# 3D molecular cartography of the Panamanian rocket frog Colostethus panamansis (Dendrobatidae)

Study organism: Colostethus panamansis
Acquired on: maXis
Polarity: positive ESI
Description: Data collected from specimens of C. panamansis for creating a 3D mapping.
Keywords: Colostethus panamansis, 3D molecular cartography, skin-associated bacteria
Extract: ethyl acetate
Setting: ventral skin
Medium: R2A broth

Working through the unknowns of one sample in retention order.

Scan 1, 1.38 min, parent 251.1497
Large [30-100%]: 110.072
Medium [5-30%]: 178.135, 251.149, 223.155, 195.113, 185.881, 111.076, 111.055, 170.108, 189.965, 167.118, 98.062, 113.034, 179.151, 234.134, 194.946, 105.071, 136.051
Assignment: Tentative composition C12H19N4O2+. (p = 0.67).
Chance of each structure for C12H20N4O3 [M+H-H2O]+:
  Histidinyl-Leucine, CC(C)CC(NC(=O)C(N)Cc1c[nH]cn1)C(=O)O (15%)
  Histidinyl-Isoleucine, CCC(C)C(NC(=O)C(N)Cc1c[nH]cn1)C(=O)O (10%)
  none of these (75%)
Peaks:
  251.149 C12H19N4O2+ precursor
  223.155 C11H19N4O+ (CO lost)
  195.113 C10H15N2O2+ (C2H4N2 lost)
  167.118 C9H15N2O+ (C3H4N2O lost)
  136.051 C6H6N3O+
  113.034 C4H5N2O2+
  111.055 C5H7N2O+
  110.072 C5H8N3+
  105.071 C8H9+
  98.062 C5H8NO+

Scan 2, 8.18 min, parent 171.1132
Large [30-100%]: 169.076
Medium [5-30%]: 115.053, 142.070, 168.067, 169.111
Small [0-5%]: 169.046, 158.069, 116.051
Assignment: Tentative composition C8H15N2O2+. Much of the strong signal is not assigned to this ion.

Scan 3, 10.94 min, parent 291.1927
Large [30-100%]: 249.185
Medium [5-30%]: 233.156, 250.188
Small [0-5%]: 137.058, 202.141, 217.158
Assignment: Tentative composition C18H27O3+. (p = 0.80).
Chance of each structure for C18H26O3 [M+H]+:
  Octinoxate, CCCCC(CC)COC(=O)C=Cc1ccc(OC)cc1 (41%)
  COc1cc(C)c(OC(C)=O)c2c1C(C)CCC2C(C)C (3%)
  none of these (56%)
Peaks:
  249.185 C16H25O2+ (C2H2O lost)
  233.156 C15H21O2+ (C3H6O lost)
  137.058 C8H9O2+

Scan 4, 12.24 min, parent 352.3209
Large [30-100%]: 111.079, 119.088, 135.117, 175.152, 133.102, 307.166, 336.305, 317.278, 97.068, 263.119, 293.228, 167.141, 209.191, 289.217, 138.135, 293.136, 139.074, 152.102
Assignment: Tentative composition C22H42NO2+. Much of the strong signal is not assigned to this ion.

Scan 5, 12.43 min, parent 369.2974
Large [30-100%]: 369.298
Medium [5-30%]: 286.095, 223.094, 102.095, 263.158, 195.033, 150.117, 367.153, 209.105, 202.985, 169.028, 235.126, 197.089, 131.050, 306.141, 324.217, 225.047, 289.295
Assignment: No confident formula. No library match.

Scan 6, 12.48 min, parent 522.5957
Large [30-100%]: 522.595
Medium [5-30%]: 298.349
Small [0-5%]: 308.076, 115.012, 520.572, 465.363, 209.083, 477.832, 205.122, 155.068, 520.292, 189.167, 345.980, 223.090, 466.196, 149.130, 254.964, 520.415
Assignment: Tentative composition C36H76N+.
